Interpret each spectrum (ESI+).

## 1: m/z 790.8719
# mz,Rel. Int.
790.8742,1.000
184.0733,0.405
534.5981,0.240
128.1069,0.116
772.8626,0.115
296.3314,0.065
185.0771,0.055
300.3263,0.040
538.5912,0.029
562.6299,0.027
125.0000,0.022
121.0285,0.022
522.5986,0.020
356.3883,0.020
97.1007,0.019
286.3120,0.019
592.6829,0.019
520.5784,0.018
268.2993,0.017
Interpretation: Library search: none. No formula scored well. Neutral losses: H2O to 772.8626. Fragments with one fitting formula: 128.1069 C7H14NO+. Elutes at 4437 s.

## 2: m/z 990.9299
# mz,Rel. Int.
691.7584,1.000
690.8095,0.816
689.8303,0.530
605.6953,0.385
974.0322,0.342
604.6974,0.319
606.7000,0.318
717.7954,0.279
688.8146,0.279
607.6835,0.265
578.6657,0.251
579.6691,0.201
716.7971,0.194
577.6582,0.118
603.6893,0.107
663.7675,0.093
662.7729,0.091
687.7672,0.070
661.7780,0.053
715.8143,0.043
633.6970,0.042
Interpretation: Best ion formula, uncertain: C63H122NO6+. What was isolated is the M+2 isotope of that ion. Elutes at 4420 s.

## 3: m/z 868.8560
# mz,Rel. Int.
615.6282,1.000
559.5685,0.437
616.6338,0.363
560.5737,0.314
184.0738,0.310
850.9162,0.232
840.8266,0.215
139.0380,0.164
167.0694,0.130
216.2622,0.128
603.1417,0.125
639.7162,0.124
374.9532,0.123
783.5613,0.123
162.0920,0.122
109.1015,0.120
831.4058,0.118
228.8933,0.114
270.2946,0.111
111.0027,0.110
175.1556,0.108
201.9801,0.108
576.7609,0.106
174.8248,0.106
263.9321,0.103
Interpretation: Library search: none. No formula scored well. Neutral losses: C2H4 to 840.8266. Fragments with one fitting formula: 109.1015 C8H13+. Elutes at 4420 s.

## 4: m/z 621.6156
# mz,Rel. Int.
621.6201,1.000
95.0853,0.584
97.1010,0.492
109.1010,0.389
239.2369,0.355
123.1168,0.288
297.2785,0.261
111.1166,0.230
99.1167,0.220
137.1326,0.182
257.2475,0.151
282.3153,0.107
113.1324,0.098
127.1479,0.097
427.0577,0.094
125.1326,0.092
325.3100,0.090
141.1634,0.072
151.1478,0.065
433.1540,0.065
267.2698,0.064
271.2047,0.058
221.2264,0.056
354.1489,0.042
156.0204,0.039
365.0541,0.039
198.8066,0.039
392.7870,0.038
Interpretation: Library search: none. Candidate ion formulas, none certain: C41H81O3+ (score 0.77, explains 86%). If right, neutral C41H80O3, [M+H]+. If C41H81O3+: fragment formulas: 325.3100 C21H41O2+, 297.2785 C19H37O2+, 257.2475 C16H33O2+, 239.2369 C16H31O+, 221.2264 C16H29+, 151.1478 C11H19+, 141.1634 C10H21+, 137.1326 C10H17+, 127.1479 C9H19+, 125.1326 C9H17+, 123.1168 C9H15+, 113.1324 C8H17+, 111.1166 C8H15+, 109.1010 C8H13+, 99.1167 C7H15+, 97.1010 C7H13+, 95.0853 C7H11+. Elutes at 4447 s.

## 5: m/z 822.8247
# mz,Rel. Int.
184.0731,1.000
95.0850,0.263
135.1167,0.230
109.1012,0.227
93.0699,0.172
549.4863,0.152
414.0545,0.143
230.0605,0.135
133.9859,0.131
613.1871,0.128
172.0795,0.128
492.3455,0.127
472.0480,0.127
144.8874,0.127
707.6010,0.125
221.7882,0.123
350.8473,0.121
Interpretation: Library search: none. No formula scored well. Fragments with one fitting formula: 135.1167 C10H15+, 109.1012 C8H13+, 95.0850 C7H11+, 93.0699 C7H9+. Elutes at 4443 s.

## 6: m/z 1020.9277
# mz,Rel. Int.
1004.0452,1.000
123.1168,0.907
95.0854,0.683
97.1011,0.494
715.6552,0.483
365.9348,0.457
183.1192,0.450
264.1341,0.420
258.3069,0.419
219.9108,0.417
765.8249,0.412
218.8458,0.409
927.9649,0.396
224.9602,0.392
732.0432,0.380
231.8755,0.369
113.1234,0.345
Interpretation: Best ion formula, uncertain: C67H122NO5+. This scan alone may not settle the call. Elutes at 4431 s.

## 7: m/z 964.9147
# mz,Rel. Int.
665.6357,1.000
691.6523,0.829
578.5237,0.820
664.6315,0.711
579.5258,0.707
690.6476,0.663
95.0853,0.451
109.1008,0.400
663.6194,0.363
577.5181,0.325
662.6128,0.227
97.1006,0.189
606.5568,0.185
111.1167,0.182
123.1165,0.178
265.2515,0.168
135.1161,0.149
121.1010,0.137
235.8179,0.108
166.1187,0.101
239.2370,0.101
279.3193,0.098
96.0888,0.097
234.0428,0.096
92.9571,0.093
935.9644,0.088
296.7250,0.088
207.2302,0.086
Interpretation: Best ion formula, uncertain: C61H120NO6+. What was isolated is the M+2 isotope of that ion. Elutes at 4423 s.

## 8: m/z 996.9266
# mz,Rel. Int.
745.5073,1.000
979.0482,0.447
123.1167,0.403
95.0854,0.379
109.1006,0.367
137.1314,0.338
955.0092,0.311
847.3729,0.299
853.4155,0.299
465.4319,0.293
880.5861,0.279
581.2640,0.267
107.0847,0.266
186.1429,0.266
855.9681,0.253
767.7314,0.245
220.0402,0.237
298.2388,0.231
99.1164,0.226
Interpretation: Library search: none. No formula scored well. Fragments with one fitting formula: 123.1167 C9H15+, 109.1006 C8H13+, 99.1164 C7H15+, 95.0854 C7H11+. Elutes at 4439 s.

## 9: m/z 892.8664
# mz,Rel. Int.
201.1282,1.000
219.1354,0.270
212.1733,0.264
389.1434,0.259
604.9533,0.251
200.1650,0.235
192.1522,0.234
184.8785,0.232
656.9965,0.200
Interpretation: Best ion formula, uncertain: C57H114NO5+. Elutes at 4411 s.

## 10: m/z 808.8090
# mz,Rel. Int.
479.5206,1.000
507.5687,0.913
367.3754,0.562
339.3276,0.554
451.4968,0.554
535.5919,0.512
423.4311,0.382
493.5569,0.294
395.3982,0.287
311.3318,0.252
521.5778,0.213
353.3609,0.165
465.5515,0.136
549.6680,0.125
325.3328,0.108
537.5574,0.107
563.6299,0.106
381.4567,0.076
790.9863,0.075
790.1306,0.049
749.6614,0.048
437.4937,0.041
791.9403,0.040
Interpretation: Best ion formula, uncertain: C52H106NO4+. This scan alone may not settle the call. Elutes at 4434 s.

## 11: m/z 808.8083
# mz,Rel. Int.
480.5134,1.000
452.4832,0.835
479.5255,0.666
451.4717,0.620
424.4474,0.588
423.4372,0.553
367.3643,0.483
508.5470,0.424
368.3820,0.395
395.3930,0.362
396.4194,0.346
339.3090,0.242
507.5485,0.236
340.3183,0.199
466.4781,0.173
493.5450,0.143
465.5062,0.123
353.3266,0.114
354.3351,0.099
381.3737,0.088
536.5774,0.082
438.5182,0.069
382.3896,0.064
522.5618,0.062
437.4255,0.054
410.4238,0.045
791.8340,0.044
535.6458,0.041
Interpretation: Best ion formula, uncertain: C52H106NO4+. Elutes at 4425 s.

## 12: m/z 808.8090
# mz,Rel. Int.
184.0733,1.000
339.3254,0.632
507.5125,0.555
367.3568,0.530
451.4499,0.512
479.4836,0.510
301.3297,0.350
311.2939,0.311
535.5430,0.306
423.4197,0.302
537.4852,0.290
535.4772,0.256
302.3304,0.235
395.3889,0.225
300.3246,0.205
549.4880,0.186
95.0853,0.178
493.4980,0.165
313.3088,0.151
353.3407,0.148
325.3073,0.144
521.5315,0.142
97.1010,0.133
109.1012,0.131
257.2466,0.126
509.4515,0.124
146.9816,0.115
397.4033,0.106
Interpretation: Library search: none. No formula scored well. Fragments with one fitting formula: 109.1012 C8H13+, 97.1010 C7H13+, 95.0853 C7H11+. Elutes at 4433 s.

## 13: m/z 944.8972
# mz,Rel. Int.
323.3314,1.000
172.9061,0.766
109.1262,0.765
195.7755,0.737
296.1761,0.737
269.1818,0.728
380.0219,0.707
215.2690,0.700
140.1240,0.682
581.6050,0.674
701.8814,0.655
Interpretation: Best ion formula, uncertain: C61H118NO5+. Elutes at 4413 s.

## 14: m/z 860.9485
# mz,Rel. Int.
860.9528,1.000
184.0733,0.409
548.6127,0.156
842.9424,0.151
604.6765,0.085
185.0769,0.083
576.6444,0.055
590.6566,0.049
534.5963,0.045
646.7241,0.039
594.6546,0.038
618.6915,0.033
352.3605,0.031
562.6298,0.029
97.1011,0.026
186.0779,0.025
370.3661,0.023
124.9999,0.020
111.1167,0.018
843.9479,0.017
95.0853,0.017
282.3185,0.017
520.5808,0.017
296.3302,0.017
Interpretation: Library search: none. No formula scored well. Neutral losses: H2O to 842.9424. Fragments with one fitting formula: 97.1011 C7H13+. Elutes at 4449 s.

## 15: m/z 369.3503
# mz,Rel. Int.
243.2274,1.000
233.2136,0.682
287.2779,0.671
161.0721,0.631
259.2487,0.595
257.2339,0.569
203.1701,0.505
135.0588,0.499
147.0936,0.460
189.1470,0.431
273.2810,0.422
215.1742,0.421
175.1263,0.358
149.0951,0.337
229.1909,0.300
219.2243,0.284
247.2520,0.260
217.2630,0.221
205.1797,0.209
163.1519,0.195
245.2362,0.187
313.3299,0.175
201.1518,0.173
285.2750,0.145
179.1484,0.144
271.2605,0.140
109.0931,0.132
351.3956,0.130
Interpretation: The ion is C27H45+. This scan alone may not settle the call. Much of the strong signal is not assigned to this ion. Elutes at 4453 s.

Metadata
Species: Homo sapiens
Instrument: LTQ Orbitrap Velos
Study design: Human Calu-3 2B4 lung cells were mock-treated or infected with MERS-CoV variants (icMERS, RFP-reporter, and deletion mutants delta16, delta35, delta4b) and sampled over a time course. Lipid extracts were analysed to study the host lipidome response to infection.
Material: Calu-3 2B4 cells
Time: 18 hours
Method: lipidomics, positive mode
Treatment: MERS-CoV expressing RFP infection
Data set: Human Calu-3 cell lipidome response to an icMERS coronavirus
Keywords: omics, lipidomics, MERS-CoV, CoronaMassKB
